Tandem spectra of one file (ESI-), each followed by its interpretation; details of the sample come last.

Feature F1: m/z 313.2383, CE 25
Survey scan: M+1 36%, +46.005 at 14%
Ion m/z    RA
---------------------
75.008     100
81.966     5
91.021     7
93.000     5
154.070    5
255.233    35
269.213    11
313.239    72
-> Likely formula C18H34O4 ([M-H]-, ion C18H33O4-). tR 12.0 min.
Chance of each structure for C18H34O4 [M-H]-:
  2-hexadecanoyloxyacetic acid, CCCCCCCCCCCCCCCC(=O)OCC(=O)O, p=0.47
  not listed, p=0.53
Assigned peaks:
  313.239 = C18H33O4- (precursor)
  269.213 = C16H29O3- loss of C2H4O
  255.233 = C16H31O2- loss of C2H2O2
  75.008 = C2H3O3-

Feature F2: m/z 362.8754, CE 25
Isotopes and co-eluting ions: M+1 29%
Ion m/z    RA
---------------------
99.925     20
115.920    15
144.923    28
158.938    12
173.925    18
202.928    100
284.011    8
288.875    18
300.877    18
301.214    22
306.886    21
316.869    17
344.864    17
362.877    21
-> Reads as inorganic or metal-containing ion. tR 11.8 min.

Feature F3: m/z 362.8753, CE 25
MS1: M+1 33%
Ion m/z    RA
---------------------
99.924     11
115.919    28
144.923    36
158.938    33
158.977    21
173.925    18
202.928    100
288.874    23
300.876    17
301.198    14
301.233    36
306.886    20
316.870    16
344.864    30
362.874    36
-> Reads as inorganic or metal-containing ion. tR 11.6 min.

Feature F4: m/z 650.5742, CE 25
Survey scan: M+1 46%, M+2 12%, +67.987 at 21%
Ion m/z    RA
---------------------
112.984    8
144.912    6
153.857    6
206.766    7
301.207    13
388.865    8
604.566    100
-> Tentative composition C40H76NO5-. tR 11.7 min.
Assigned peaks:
  604.566 = C39H74NO3- loss of CH2O2

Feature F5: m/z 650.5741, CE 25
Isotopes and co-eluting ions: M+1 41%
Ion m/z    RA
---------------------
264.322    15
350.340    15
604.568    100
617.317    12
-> Tentative composition C40H76NO5-. tR 11.9 min.
Assigned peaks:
  604.568 = C39H74NO3- loss of CH2O2

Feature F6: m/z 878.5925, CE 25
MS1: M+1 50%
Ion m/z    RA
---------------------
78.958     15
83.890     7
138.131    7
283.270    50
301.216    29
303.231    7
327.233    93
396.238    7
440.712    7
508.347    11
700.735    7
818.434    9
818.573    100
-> Ion formula C49H85NO10P-; adduct and structure open. tR 11.8 min.

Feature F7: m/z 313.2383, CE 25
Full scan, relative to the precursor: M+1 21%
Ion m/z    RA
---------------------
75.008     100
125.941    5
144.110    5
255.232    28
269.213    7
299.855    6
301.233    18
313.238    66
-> Likely formula C18H34O4 ([M-H]-, ion C18H33O4-). tR 11.7 min.

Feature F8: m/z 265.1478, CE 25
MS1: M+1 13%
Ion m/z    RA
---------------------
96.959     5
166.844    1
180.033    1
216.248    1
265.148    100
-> Tentative composition C12H25O4S-. tR 11.8 min.
Chance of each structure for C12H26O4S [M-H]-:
  Dodecyl sulfate, CCCCCCCCCCCCOS(=O)(=O)O, p=0.30
  not listed, p=0.70
Assigned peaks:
  265.148 = C12H25O4S- (precursor)
  96.959 = HO4S-

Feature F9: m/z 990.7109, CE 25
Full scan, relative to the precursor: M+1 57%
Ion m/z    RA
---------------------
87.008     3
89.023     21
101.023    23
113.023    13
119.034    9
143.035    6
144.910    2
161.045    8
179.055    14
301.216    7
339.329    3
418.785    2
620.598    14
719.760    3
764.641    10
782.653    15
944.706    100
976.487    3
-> Ion formula C53H100NO15-; adduct and structure open. tR 12.0 min.

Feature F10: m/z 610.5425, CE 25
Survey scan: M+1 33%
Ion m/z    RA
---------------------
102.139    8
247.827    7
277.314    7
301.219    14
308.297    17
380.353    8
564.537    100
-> Ion formula C37H72NO5-; adduct and structure open. tR 12.0 min.

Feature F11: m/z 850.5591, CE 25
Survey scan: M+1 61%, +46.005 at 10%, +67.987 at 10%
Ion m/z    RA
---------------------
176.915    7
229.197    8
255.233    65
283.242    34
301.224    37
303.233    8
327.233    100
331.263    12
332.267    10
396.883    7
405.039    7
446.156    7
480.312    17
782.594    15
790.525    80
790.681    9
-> Probably PC 38:6, C46H80NO8P, as [M+HCOO]-. This scan alone may not settle the call. tR 11.7 min.
Assigned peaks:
  480.312 = C30H42NO4-
  331.263 = C22H35O2-
  327.233 = C22H31O2-
  303.233 = C20H31O2-
  283.242 = C21H31-
  255.233 = C16H31O2-
  229.197 = C17H25-

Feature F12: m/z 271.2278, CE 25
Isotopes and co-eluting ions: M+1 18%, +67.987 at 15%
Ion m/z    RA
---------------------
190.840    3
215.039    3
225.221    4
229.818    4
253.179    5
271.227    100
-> Tentative composition C16H31O3-. tR 11.9 min.

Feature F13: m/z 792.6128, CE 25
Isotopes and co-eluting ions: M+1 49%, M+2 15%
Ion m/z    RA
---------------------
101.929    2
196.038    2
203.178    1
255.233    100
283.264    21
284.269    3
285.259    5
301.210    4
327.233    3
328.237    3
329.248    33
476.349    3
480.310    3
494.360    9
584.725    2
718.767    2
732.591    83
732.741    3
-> Tentatively the lipid PC O-34:0 (C42H86NO7P, [M+HCOO]-). tR 11.6 min.
Assigned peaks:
  732.591 = C41H83NO7P- loss of C2H4O2
  494.360 = C25H53NO6P-
  329.248 = C22H33O2-
  285.259 = C21H33-
  283.264 = C18H35O2-
  255.233 = C16H31O2-

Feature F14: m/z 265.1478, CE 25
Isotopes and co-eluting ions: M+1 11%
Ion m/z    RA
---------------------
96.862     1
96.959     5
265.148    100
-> Reads as inorganic or metal-containing ion. This scan alone may not settle the call. tR 11.9 min.

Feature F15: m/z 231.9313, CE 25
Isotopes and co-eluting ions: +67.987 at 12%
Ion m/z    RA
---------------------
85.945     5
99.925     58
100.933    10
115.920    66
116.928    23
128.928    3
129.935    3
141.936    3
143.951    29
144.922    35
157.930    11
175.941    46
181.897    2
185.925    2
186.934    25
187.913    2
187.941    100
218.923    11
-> Reads as inorganic or metal-containing ion. tR 11.7 min.

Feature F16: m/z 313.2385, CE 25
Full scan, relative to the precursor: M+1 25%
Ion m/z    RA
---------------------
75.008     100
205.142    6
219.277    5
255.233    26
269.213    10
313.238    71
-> Likely formula C18H34O4 ([M-H]-, ion C18H33O4-). tR 11.8 min.

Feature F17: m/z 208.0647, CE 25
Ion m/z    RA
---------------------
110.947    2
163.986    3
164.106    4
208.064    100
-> Tentative composition C7H14NO4S-. This scan alone may not settle the call. tR 11.7 min.

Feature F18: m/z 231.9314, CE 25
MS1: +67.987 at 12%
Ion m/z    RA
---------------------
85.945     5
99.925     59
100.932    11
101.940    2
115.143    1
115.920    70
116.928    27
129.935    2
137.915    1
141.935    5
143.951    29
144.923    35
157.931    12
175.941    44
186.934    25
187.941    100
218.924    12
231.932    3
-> Reads as inorganic or metal-containing ion. tR 11.8 min.

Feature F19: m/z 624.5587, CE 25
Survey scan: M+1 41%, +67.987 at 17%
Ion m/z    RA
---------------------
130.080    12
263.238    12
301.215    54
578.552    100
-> Ion formula C38H74NO5-; adduct and structure open. This scan alone may not settle the call. tR 11.9 min.
Assigned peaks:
  578.552 = C37H72NO3- loss of CH2O2
  263.238 = C18H31O-

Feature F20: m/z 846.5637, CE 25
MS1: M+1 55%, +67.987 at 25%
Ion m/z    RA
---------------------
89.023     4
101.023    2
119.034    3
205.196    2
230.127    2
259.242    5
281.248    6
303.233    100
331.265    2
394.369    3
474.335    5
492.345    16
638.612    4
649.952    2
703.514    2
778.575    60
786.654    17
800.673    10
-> Tentatively the lipid PE O-40:5 (C45H82NO7P, [M-H+HCOONa]-). This ion alone may not settle the call. tR 11.8 min.
Assigned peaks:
  778.575 = C45H81NO7P- loss of CHNaO2
  303.233 = C20H31O2-
  281.248 = C18H33O2-
  259.242 = C19H31-

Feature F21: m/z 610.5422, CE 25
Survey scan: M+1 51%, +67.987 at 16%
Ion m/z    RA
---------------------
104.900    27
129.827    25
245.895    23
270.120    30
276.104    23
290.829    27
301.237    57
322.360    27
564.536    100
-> Ion formula C37H72NO5-; adduct and structure open. tR 11.9 min.

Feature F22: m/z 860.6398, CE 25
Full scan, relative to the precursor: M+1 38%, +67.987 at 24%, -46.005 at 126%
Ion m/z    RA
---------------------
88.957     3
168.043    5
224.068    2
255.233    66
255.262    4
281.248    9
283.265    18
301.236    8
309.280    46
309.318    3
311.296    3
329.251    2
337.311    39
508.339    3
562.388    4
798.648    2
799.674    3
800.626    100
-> Ion formula C47H91NO10P-; adduct and structure open. Likely class: Glycerophospholipids. tR 11.8 min.
Assigned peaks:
  337.311 = C22H41O2-
  309.280 = C20H37O2-
  281.248 = C18H33O2-
  255.233 = C16H31O2-
  168.043 = C4H11NO4P-

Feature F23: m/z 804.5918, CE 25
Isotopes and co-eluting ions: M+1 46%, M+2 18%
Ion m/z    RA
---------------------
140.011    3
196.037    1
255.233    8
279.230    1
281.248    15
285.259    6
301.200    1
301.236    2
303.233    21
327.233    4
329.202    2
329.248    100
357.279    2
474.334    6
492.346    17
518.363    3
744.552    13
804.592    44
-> Likely formula C47H84NO7P ([M-H]-, ion C47H83NO7P-). Likely class: Glycerophospholipids. tR 11.9 min.
Assigned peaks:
  804.592 = C47H83NO7P- (precursor)
  492.346 = C25H51NO6P-
  474.334 = C25H49NO5P-
  329.248 = C22H33O2-
  327.233 = C22H31O2-
  303.233 = C20H31O2-
  285.259 = C21H33-
  281.248 = C18H33O2-
  255.233 = C16H31O2-

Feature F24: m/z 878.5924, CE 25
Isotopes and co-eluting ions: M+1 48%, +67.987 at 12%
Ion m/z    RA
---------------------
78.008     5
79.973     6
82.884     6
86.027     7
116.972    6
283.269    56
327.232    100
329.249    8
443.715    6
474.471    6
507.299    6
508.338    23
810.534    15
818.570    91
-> Likely formula C48H84NO8P ([M+HCOO]-, ion C49H85NO10P-). Likely class: Glycerophospholipids. This scan alone may not settle the call. tR 11.7 min.
Assigned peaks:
  818.570 = C47H81NO8P- loss of C2H4O2
  329.249 = C22H33O2-
  327.232 = C22H31O2-

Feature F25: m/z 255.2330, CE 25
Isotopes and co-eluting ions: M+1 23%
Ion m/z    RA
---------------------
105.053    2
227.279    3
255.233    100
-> Ion formula C16H31O2-; adduct and structure open. Possibly formed in the source. tR 11.9 min.

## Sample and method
Organism or sample type: Mus musculus
MS platform: Thermo Q Exactive Plus Orbitrap
Method: negative mode, reversed phase C18
Time: 3 h NAC
Genotype: wild type
Treatment: 24 h fasting then N-acetylcysteine
Material: liver
Sample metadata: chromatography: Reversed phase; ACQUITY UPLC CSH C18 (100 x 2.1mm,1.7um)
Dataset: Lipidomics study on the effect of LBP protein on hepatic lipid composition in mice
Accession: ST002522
